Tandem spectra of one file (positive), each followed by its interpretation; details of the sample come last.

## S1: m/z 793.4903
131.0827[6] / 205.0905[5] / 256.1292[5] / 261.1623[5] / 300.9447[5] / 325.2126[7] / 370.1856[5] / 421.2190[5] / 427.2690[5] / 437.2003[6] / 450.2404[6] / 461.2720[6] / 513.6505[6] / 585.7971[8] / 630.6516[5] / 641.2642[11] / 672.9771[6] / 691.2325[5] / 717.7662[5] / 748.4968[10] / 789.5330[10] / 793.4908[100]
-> The ion is C38H74NaO15+. Another ion of the same compound would help confirm this. RT 402 s.

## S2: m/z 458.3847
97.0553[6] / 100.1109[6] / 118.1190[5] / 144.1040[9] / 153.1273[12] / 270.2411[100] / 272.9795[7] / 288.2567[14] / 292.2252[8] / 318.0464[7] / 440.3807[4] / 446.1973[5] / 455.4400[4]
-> Tentative composition C26H52NO5+. This scan alone may not settle the call. (p = 0.87). RT 411 s.
Annotated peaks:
100.1109 C6H14N+
153.1273 C10H17O+
270.2411 C16H32NO2+

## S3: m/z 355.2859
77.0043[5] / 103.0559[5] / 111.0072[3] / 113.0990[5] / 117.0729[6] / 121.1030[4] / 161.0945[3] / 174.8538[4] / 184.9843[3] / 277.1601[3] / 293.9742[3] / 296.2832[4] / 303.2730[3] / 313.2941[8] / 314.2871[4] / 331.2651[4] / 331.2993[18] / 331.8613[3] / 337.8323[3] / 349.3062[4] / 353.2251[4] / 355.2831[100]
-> Tentative composition C21H39O4+. This scan alone may not settle the call. RT 413 s.

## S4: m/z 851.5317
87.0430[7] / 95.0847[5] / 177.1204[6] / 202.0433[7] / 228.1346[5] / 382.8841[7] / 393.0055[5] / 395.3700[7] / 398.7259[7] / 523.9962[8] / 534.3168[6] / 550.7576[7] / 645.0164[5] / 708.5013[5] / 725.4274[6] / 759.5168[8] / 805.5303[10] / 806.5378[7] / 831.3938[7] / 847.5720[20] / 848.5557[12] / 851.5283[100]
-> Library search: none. No confident formula. By mass alone: 95.0847 C7H11+, 87.0430 C4H7O2+. RT 415 s.

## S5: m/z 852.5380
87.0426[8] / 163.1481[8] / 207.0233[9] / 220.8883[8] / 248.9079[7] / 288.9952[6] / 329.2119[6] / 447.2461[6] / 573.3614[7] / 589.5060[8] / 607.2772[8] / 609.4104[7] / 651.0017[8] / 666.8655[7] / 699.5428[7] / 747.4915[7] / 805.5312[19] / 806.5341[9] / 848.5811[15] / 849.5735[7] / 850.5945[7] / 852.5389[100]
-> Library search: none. No confident formula. Neutral losses: CH2O2 to 806.5341. By mass alone: 163.1481 C12H19+. RT 417 s.

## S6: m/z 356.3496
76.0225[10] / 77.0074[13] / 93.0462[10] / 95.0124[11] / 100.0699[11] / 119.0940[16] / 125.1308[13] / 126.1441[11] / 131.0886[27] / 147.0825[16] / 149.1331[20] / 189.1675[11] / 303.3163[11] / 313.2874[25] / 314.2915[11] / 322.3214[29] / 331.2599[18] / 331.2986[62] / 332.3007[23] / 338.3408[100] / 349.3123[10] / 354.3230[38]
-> The ion is C22H46NO2+. This scan alone may not settle the call. Some main peaks are unassigned, so the spectrum may be mixed. RT 426 s.

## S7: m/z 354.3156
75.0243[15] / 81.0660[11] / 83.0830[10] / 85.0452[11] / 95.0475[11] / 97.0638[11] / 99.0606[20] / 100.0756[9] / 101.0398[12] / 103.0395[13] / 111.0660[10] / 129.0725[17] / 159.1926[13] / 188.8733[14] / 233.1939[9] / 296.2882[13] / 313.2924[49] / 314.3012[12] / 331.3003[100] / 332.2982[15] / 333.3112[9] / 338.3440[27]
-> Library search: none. No confident formula. By mass alone: 111.0660 C4H7N4+, 103.0395 C4H7O3+. RT 428 s.

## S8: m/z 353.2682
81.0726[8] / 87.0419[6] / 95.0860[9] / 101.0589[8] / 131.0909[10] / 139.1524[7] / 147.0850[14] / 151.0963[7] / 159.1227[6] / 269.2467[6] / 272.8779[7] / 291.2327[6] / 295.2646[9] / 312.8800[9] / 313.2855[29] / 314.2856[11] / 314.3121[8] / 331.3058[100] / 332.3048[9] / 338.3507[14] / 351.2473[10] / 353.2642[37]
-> Tentative composition C19H38NaO4+. Another ion of the same compound would help confirm this. Some main peaks are unassigned, so the spectrum may be mixed. RT 428 s.

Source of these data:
Acquired on: maXis
Study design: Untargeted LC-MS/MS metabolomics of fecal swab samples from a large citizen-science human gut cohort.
This injection: run type: blank
Project: AmericanGut3K dataset
Keywords: Fecal
